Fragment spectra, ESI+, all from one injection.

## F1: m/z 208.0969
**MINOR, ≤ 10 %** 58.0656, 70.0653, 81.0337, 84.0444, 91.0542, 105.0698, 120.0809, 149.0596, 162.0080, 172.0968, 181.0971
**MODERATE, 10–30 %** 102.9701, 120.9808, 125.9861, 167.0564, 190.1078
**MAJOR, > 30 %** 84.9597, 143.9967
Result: Probably not a sample metabolite as such: calcium adduct ion, CaC5H18N3O3+. Confidence 0.60. Retention time: 5.4 min.

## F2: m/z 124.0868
**MINOR, ≤ 10 %** 56.9652, 60.9581, 61.0401, 63.0443, 69.0338, 79.0180, 80.0496 [C5H6N+], 81.0144, 82.0652 [C5H8N+], 83.0604 [C4H7N2+], 84.0446, 88.0232, 90.0196, 107.0602 [C6H7N2+]
**MODERATE, 10–30 %** 96.0443, 96.0681, 97.0760 [C5H9N2+]
**MAJOR, > 30 %** 124.0869 [precursor]
Result: Likely formula C6H9N3 ([M+H]+, ion C6H10N3+). Class: Diazines. Confidence 0.74. Retention time: 5.3 min.
Possible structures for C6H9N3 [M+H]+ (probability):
  2-amino-4,6-dimethylpyrimidine, Cc1cc(C)nc(N)n1 (0.34)
  2,5-dimethylpyrimidin-4-amine, Cc1ncc(C)c(N)n1 (0.06)
  other (0.60)

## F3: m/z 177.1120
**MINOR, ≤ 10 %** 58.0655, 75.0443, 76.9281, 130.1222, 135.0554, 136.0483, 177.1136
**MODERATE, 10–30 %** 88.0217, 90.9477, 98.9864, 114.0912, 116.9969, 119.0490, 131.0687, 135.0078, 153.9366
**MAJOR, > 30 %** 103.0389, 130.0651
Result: Best ion formula, uncertain: C8H17O4+. Some main peaks are unassigned, so the spectrum may be mixed. Retention time: 5.3 min.

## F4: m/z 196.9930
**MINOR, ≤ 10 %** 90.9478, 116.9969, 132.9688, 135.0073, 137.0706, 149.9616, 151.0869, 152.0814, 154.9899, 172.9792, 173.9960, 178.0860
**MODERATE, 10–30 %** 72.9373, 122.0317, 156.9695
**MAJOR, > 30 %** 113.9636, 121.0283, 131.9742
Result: Probably not a sample metabolite as such: iron adduct ion, FeC4H13O3S+. Confidence 0.79. Retention time: 5.4 min.

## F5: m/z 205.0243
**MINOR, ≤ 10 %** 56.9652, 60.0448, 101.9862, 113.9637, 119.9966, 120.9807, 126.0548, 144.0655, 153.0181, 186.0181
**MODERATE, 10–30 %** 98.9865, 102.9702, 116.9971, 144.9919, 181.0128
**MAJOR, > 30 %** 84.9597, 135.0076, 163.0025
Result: Probably not a sample metabolite as such: calcium adduct ion, CaC3H9N4O4+. Confidence 0.82. Retention time: 5.4 min.

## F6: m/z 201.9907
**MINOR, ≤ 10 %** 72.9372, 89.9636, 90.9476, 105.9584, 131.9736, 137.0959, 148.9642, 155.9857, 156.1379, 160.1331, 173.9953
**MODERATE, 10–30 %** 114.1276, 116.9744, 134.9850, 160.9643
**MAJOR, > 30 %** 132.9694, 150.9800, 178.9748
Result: Reads as inorganic or metal-containing ion. Confidence 0.80. Retention time: 5.4 min.

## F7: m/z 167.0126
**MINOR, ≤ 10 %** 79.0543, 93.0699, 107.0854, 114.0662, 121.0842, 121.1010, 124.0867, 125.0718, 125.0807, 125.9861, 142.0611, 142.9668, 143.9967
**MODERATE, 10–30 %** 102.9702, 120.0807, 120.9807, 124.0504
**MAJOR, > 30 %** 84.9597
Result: Reads as inorganic or metal-containing ion. A better scan would help confirm this. Confidence 0.78. Retention time: 5.3 min.

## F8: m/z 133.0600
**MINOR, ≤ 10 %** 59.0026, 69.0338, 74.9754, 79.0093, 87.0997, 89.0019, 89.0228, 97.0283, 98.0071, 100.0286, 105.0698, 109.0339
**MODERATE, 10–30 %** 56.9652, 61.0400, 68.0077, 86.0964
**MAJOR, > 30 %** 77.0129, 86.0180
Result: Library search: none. Formula: undetermined. Low-mass fragments fit 89.0228 C3H5O3+. Retention time: 5.2 min.

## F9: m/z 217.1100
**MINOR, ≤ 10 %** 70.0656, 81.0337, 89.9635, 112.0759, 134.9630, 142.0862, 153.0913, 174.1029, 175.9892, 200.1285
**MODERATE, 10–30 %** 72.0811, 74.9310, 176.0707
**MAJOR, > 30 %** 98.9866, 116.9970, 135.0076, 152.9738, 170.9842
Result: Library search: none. Formula: undetermined. Low-mass fragments fit 112.0759 C6H10NO+, 81.0337 C5H5O+, 72.0811 C4H10N+, 70.0656 C4H8N+. Retention time: 5.3 min.

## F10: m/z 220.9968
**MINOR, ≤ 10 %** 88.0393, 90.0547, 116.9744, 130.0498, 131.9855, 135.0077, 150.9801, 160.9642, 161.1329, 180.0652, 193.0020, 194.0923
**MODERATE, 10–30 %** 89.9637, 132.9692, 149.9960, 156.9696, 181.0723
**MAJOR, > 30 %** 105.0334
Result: Probably not a sample metabolite as such: iron adduct ion, FeC3H9N4O4+. A better scan would help confirm this. Confidence 0.82. Retention time: 5.4 min.

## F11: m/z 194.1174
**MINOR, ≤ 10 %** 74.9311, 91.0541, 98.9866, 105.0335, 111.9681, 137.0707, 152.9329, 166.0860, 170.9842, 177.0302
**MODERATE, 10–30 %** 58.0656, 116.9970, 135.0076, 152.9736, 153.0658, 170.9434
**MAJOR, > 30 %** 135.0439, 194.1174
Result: Composition C11H16NO2+; not identified further. Retention time: 5.3 min.

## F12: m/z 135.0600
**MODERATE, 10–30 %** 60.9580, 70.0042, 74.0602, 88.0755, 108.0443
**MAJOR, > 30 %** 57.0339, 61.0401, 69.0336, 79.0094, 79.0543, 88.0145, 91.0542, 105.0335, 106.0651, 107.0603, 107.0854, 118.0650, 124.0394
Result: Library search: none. Formula: undetermined. Low-mass fragments fit 88.0755 C4H10NO+, 74.0602 C3H8NO+, 57.0339 C3H5O+. Retention time: 5.2 min.

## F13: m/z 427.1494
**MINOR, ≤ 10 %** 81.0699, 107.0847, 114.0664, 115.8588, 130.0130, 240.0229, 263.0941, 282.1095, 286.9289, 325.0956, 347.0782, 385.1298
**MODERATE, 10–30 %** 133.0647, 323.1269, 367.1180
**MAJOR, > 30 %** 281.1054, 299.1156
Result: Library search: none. Tentative formulas, best first: C22H23N2O7+ (score 0.85, explains 78%). Top candidate: [M+H]+ of C22H22N2O7. Assuming C22H23N2O7+: main product ions: 367.1180 C21H19O6+, 323.1269 C20H19O4+, 133.0647 C9H9O+, 81.0699 C6H9+. Retention time: 5.2 min.

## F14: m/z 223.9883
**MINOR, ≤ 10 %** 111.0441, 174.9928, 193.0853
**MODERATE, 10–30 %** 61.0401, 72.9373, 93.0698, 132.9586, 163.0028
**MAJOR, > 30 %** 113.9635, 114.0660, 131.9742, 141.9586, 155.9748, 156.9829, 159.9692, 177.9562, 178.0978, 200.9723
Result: Reads as inorganic or metal-containing ion. Confidence 0.80. Retention time: 5.4 min.

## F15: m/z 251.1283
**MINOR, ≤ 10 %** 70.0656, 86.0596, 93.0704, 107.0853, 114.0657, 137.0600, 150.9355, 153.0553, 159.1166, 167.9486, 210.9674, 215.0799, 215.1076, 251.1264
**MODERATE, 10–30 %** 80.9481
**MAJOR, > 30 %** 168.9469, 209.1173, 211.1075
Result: Best ion formula, uncertain: C14H19O4+. A better scan would help confirm this. Some main peaks are unassigned, so the spectrum may be mixed. Retention time: 5.4 min.

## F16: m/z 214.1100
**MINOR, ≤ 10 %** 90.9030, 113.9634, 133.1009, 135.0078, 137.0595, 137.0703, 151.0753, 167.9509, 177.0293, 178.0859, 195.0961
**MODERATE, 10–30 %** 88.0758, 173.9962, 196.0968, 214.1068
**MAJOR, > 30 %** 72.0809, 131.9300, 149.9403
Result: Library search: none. Formula: undetermined. Low-mass fragments fit 133.1009 C10H13+, 72.0809 C4H10N+. Retention time: 5.3 min.

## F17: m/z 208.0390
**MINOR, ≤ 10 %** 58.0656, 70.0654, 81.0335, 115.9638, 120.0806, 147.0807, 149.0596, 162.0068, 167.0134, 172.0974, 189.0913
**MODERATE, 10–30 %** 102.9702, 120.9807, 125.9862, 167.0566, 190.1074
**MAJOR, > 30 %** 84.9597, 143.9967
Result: Probably not a sample metabolite as such: calcium adduct ion, CaC7H10N3O2+. Confidence 0.80. Retention time: 5.4 min.

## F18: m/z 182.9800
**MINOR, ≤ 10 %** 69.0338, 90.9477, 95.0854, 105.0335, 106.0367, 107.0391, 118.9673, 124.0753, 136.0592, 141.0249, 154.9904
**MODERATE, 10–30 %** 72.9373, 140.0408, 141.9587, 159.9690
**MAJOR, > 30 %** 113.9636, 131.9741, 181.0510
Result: Probably not a sample metabolite as such: iron adduct ion, FeC6H9NS+. Confidence 0.78. Retention time: 5.2 min.

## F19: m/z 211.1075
**MINOR, ≤ 10 %** 68.0498, 98.0599 [C5H8NO+], 111.0439, 114.0549 [C5H8NO2+], 150.9355, 164.0813, 165.1020, 167.1177, 168.9460, 194.0925
**MODERATE, 10–30 %** 70.0654 [C4H8N+], 86.0600 [C4H8NO+]
**MAJOR, > 30 %** 211.1076 [precursor]
Result: Tentatively Cyclic-Pro-hyp, O=C1C2CC(O)CN2C(=O)C2CCCN12 or a related isomer (C10H14N2O3, [M+H]+). Class: Carboxylic acids and derivatives. Confidence 0.61. Retention time: 5.3 min.
Possible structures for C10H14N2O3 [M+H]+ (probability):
  Cyclic-Pro-hyp, O=C1C2CC(O)CN2C(=O)C2CCCN12 (0.61)
  other (0.39)

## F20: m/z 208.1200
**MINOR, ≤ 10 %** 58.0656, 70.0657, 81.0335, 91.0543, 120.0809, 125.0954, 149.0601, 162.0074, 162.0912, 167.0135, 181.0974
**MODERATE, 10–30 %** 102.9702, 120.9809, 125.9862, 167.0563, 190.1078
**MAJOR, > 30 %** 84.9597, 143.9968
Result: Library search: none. Formula: undetermined. Retention time: 5.3 min.

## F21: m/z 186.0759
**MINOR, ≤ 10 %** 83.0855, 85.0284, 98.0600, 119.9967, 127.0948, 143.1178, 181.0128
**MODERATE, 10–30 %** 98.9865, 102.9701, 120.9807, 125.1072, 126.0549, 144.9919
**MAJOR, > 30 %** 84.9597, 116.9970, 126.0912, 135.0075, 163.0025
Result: Composition C8H12NO4+; not identified further. Another ion of the same compound would help confirm this. Some main peaks are unassigned, so the spectrum may be mixed. Retention time: 5.2 min.

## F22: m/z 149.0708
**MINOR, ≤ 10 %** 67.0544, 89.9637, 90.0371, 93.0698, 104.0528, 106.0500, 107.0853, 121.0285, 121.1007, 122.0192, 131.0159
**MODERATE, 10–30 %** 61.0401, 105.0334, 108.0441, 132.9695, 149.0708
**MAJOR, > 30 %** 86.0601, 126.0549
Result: Best ion formula, uncertain: C8H9N2O+. Retention time: 5.3 min.

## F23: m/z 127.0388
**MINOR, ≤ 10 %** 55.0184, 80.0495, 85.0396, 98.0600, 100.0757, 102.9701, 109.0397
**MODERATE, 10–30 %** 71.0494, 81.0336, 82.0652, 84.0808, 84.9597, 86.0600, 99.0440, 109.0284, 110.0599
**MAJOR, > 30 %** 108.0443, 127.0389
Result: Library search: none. Formula: undetermined. Precursor loses H2O to 109.0284, CO to 99.0440, CH2O2 to 81.0336. Low-mass fragments fit 109.0284 C6H5O2+, 99.0440 C5H7O2+, 85.0396 C3H5N2O+, 81.0336 C5H5O+, 71.0494 C4H7O+, 55.0184 C3H3O+. Retention time: 5.2 min.

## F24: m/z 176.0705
**MINOR, ≤ 10 %** 74.9311, 84.9596, 98.9866, 103.0389, 116.0703, 116.9971, 130.0859, 130.1222, 131.0684, 135.0549, 140.0714, 152.9735, 153.9372, 158.0813, 170.9839
**MODERATE, 10–30 %** 135.0077, 176.0693 [precursor]
**MAJOR, > 30 %** 130.0650 [C9H8N+ indolylmethyl (quinolinium)]
Result: [M+H]+ of C10H9NO2, probably Indole-3-acetic acid, O=C(O)Cc1c[nH]c2ccccc12. Class: Indoles and derivatives. Confidence 0.77. Retention time: 5.2 min.
Possible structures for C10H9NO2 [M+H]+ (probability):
  Indole-3-acetic acid, O=C(O)Cc1c[nH]c2ccccc12 (0.77)
  other (0.23)

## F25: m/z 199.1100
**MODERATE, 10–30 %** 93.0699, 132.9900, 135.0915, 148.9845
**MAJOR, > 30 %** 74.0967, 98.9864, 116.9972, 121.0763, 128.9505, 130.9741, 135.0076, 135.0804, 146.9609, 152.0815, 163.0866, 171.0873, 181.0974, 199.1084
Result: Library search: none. Formula: undetermined. Low-mass fragments fit 135.0804 C9H11O+, 121.0763 C7H9N2+, 93.0699 C7H9+, 74.0967 C4H12N+. Retention time: 5.4 min.

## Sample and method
Organism: Homo sapiens
Acquired on: Q Exactive
Preparation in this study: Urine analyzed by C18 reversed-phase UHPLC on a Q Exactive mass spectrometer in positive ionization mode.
Run details: method: C18 RP-UHPLC positive mode, Q Exactive; material: urine; clinical group: type 1 diabetes
Dataset: SEED Grants - - Urine
Tags: GNPS, Urine, SEED Grants, Metabolomics
